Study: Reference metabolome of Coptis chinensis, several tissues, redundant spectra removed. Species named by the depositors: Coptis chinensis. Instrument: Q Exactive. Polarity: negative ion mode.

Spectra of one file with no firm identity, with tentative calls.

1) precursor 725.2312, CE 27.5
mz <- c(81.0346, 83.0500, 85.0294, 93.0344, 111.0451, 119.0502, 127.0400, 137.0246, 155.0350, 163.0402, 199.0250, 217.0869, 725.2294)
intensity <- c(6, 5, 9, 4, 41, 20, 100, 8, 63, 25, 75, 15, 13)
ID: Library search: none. Formula candidates: C33H41O18-, score 0.80; C44H38O8P-, score 0.12. If right, neutral C33H42O18, [M-H]-. Assuming C33H41O18-: main product ions: 217.0869 C13H13O3-, 199.0250 C8H7O6-, 163.0402 C9H7O3-, 155.0350 C7H7O4-, 137.0246 C7H5O3-, 127.0400 C6H7O3-, 119.0502 C8H7O-, 111.0451 C6H7O2-, 93.0344 C6H5O-, 85.0294 C4H5O2-, 83.0500 C5H7O-, 81.0346 C5H5O-.

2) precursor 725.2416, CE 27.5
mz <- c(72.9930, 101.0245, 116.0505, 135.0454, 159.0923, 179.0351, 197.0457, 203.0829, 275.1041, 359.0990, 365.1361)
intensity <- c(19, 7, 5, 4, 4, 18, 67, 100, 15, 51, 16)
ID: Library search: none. Formula candidates: C32H41N2O17-, score 0.29. Fragments with one fitting formula: 101.0245 C4H5O3-, 72.9930 C2HO3-.

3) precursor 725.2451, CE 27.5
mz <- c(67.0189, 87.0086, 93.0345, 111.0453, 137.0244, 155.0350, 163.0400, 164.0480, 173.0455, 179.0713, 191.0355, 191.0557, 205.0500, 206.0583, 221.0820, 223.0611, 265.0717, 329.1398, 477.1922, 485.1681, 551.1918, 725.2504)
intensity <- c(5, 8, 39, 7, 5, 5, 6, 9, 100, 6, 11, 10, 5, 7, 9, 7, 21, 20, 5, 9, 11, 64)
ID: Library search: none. Formula candidates: C37H41O15-, score 0.70. If right, neutral C37H42O15, [M-H]-. Assuming C37H41O15-: assigned ions: 551.1918 C30H31O10-, 485.1681 C22H29O12-, 477.1922 C28H29O7-, 329.1398 C19H21O5-, 265.0717 C13H13O6-, 223.0611 C11H11O5-, 221.0820 C12H13O4-, 205.0500 C11H9O4-, 191.0557 C7H11O6-, 191.0355 C10H7O4-, 179.0713 C10H11O3-, 173.0455 C7H9O5-, 163.0400 C9H7O3-, 155.0350 C7H7O4-, 137.0244 C7H5O3-, 111.0453 C6H7O2-, 93.0345 C6H5O-, 87.0086 C3H3O3-, 67.0189 C4H3O-.
